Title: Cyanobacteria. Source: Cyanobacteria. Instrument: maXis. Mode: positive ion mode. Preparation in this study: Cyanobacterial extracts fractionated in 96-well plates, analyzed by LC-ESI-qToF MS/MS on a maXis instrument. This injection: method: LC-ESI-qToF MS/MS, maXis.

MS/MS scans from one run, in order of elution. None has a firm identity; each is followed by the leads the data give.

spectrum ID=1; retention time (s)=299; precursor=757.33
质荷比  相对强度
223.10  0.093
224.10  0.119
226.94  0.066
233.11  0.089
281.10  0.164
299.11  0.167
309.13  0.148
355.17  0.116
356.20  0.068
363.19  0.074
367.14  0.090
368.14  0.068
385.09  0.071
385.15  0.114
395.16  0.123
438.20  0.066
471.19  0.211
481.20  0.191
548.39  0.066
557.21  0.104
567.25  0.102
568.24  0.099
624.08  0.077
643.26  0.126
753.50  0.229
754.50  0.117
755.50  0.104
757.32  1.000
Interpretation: Ion C34H54NaO17+, likely [M+Na]+ of C34H54O17; structure open. This scan alone may not settle the call.
Candidates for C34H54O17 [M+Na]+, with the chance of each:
- CCOC(=O)CC(C)OC(=O)CC(C)OC(=O)CC(C)OC(=O)CC(C)OC(=O)CC(C)OC(=O)CC(C)OC(=O)CC(C)OC(=O)CC(C)O (in silico) 0.10
- CC(CC(=O)O)OC(=O)CC(C)OC(=O)CC(C)OC(=O)CC(C)OC(=O)CC(C)OC(=O)CC(C)OC(=O)CC(C)OC(=O)CC(O)C(C)C (in silico) 0.04
- other 0.86

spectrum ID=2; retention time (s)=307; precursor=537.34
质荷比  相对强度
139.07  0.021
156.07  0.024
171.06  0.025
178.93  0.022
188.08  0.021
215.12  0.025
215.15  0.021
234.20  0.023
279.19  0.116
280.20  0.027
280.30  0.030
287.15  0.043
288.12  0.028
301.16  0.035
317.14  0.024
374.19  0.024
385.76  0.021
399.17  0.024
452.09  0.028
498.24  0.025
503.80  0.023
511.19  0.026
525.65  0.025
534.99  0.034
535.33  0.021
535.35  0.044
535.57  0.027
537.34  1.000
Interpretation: Ion formula probably C28H50NaO8+. This scan alone may not settle the call.

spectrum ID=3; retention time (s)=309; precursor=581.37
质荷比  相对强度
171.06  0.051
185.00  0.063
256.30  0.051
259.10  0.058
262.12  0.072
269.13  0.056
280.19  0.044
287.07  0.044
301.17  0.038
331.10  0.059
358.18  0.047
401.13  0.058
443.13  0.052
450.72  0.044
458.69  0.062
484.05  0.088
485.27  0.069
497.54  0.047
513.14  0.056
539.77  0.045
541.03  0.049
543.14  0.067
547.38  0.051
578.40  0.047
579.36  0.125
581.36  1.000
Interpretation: Ion formula probably C30H54NaO9+. Another ion of the same compound would help confirm this.
